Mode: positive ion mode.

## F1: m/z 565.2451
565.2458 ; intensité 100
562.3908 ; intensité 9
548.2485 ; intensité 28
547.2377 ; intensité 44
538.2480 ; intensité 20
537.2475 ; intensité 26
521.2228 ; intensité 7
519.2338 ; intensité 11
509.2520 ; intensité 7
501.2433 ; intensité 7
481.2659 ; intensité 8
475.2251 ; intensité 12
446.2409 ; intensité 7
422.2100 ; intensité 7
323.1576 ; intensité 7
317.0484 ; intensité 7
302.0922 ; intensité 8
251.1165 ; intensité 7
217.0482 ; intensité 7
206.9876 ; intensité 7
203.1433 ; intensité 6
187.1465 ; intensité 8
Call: Best ion formula, uncertain: C33H33N4O5+. This scan alone may not settle the call. Retention 7.1 min.

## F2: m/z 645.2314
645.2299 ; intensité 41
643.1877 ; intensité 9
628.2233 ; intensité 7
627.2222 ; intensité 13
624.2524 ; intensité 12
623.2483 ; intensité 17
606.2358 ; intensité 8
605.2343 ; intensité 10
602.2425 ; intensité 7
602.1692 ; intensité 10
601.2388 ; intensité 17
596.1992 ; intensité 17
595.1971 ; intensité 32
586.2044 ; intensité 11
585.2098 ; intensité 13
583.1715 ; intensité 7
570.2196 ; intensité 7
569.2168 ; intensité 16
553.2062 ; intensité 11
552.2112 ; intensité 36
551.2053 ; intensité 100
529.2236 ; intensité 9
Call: Best ion formula, uncertain: C35H34N4NaO7+. This ion alone may not settle the call. Confidence 0.79. Retention 7.5 min.
Peak assignments: 585.2098 C33H30N4NaO5+; 586.2044 C34H31N2NaO6+•; 601.2388 C34H34N4NaO5+; 627.2222 C35H32N4NaO6+; 645.2299 C35H34N4NaO7+ (precursor)

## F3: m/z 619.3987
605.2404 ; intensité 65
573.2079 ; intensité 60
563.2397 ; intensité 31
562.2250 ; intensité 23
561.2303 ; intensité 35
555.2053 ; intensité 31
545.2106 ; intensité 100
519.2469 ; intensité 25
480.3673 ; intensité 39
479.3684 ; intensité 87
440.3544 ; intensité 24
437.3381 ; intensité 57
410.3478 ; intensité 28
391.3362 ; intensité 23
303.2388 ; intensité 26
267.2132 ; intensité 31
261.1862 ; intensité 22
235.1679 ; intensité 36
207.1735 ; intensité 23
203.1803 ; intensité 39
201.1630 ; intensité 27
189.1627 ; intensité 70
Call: Best ion formula, uncertain: C39H55O6+. Some main peaks are unassigned, so the spectrum may be mixed. Retention 7.5 min.

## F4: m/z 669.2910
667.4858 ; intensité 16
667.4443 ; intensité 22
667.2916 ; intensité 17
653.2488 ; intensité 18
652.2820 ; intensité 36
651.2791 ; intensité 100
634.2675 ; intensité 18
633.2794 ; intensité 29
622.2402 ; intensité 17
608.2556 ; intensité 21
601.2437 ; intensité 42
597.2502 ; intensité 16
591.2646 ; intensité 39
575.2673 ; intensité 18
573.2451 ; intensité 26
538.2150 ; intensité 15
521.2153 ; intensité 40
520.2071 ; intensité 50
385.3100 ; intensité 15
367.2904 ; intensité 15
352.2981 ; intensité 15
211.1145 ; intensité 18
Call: Best ion formula, uncertain: C37H41N4O8+. Retention 7.8 min.

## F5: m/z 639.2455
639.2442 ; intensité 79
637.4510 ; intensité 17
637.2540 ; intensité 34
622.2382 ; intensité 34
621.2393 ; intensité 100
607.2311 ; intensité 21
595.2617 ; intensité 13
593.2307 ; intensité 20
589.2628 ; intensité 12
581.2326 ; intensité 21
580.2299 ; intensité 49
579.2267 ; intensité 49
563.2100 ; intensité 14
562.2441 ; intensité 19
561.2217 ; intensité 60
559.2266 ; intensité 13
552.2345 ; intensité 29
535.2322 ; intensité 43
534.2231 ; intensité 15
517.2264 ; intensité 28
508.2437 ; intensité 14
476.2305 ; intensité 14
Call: Best ion formula, uncertain: C35H35N4O8+. Retention 7.9 min.

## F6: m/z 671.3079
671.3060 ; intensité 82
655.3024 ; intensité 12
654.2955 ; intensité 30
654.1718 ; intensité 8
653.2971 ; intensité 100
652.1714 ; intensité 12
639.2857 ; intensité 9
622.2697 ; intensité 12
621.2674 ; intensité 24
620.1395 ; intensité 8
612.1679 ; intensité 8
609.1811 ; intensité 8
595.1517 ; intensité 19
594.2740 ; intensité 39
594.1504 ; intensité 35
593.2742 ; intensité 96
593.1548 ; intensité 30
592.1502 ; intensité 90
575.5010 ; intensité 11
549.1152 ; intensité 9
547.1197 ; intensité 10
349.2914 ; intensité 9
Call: Best ion formula, uncertain: C37H43N4O8+. This scan alone may not settle the call. Confidence 0.83. Retention 8.2 min.
Peak assignments: 593.2742 C35H37N4O5+; 594.2740 C36H38N2O6+•; 621.2674 C36H37N4O6+; 653.2971 C37H41N4O7+; 671.3060 C37H43N4O8+ (precursor)

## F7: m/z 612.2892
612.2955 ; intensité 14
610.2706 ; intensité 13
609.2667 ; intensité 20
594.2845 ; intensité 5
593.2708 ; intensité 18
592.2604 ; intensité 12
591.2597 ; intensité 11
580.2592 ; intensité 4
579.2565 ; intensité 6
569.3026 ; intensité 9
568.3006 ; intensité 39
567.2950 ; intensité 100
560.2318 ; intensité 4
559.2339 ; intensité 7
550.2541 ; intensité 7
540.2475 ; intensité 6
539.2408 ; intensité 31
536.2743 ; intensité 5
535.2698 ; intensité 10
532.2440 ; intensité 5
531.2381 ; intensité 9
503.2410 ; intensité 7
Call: Best ion formula, uncertain: C35H39N4O6+. What was isolated is the M+1 isotope of that ion. Confidence 0.78. Retention 8.3 min.

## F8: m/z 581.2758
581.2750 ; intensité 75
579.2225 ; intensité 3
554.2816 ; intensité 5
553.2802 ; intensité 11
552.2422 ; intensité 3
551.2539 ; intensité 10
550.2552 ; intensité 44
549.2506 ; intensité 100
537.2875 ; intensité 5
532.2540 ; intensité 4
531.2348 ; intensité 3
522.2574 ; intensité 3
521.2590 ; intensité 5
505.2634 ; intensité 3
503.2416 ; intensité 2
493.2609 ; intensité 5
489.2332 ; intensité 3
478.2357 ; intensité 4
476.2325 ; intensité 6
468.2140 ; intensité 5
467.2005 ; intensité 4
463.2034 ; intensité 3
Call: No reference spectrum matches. Formula: undetermined. Losses from the precursor: CO to 553.2802, CH4O to 549.2506. Retention 8.5 min.

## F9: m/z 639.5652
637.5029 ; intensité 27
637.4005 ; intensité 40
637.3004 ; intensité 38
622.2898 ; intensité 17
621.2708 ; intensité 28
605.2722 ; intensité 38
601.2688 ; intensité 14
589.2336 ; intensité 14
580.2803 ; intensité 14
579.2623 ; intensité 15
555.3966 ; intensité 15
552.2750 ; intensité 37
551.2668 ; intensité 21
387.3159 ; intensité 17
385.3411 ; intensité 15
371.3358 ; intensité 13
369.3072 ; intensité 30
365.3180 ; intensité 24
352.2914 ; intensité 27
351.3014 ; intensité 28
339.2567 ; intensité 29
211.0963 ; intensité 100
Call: Best ion formula, uncertain: C38H75N2O5+. Some main peaks are unassigned, so the spectrum may be mixed. Retention 8.9 min.

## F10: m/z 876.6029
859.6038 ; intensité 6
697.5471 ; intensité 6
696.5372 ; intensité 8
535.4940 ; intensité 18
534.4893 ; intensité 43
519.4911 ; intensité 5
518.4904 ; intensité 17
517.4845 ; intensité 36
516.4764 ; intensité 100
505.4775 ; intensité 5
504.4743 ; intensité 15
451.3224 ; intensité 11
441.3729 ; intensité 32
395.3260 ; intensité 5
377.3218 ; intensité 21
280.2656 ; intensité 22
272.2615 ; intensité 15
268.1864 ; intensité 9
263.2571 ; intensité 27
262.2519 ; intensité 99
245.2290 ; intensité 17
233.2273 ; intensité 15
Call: A weak lead: Hex2Cer 34:2;O3, C46H85NO14, [M+H]+. Confidence 0.66. Retention 9.0 min.
Peak assignments: 233.2273 C17H29+; 262.2519 C18H32N+; 441.3729 C30H49O2+; 516.4764 C34H62NO2+; 534.4893 C34H64NO3+; 697.5471 C37H77O11+

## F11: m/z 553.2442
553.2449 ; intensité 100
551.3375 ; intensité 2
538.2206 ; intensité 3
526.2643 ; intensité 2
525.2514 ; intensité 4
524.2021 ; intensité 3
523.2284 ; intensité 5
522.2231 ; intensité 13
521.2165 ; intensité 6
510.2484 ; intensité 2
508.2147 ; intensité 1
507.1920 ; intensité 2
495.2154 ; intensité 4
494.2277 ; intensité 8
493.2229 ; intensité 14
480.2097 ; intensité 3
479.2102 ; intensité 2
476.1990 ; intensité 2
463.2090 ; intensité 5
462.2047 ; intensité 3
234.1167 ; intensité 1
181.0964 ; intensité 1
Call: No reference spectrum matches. Formula: undetermined. Losses from the precursor: CH4O to 521.2165, C2H4O2 to 493.2229. Retention 9.1 min.

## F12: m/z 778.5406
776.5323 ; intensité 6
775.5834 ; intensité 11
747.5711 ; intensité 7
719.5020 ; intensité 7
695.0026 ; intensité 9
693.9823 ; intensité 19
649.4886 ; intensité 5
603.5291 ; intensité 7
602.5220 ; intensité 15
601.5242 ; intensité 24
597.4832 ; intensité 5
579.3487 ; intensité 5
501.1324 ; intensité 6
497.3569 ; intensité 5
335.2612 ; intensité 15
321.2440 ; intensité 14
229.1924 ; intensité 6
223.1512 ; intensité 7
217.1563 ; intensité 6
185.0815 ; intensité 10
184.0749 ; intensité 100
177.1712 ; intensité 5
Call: A weak lead: PC 36:6, C44H76NO8P, [M+H]+. This scan alone may not settle the call. Confidence 0.60. Retention 9.5 min.
Peak assignments: 184.0749 C12H10NO+; 185.0815 C9H13O4+; 335.2612 C24H33N+•; 597.4832 C32H70O7P+; 719.5020 C42H72O7P+

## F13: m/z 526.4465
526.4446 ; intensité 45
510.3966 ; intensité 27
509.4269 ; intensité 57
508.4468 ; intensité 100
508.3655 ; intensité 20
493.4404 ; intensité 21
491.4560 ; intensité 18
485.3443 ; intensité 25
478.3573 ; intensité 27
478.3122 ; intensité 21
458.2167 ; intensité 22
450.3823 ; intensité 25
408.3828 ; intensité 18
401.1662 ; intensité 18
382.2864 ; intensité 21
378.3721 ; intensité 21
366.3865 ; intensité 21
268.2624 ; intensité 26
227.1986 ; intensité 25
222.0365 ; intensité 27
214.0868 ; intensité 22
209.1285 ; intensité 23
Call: Best ion formula, uncertain: C31H60NO5+. This scan alone may not settle the call. Retention 9.8 min.

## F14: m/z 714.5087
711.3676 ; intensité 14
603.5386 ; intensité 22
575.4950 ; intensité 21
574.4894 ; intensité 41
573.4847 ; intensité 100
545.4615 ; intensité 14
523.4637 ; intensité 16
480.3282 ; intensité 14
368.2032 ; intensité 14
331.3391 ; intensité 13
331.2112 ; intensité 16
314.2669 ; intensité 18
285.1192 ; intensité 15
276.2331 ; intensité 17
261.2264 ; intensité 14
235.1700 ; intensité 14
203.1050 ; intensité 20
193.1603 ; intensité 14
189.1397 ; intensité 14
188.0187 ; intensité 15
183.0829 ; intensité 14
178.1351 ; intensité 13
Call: Best ion formula, uncertain: C39H73NO8P+. This scan alone may not settle the call. Retention 10.6 min.

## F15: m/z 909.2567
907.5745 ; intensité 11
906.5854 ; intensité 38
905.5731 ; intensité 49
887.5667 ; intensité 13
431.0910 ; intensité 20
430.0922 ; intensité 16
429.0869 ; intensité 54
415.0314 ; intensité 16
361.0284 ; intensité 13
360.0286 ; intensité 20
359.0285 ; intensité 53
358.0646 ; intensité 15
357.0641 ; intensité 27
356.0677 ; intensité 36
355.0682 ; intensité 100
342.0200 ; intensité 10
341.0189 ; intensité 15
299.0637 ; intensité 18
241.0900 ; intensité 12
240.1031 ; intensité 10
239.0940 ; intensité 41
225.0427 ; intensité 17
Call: Likely siloxane background ion. Confidence 0.95. Retention 11.6 min.

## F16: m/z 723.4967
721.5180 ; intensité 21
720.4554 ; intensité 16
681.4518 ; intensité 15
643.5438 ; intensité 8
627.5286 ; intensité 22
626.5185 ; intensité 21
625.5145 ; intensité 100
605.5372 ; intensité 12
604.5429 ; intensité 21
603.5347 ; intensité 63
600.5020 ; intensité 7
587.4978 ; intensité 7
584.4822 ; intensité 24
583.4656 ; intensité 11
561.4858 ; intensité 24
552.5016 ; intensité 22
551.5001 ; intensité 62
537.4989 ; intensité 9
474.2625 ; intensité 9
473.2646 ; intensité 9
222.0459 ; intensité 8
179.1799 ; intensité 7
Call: Best ion formula, uncertain: C41H72O8P+. Retention 12.1 min.

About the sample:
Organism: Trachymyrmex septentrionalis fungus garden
MS platform: maXis
Study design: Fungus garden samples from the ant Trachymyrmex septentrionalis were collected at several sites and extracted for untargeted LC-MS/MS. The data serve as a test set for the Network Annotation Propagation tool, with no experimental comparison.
Method: C18 reversed phase, ESI, maXis Q-TOF
Extract: dichloromethane/methanol
Material: fungus garden
Dataset: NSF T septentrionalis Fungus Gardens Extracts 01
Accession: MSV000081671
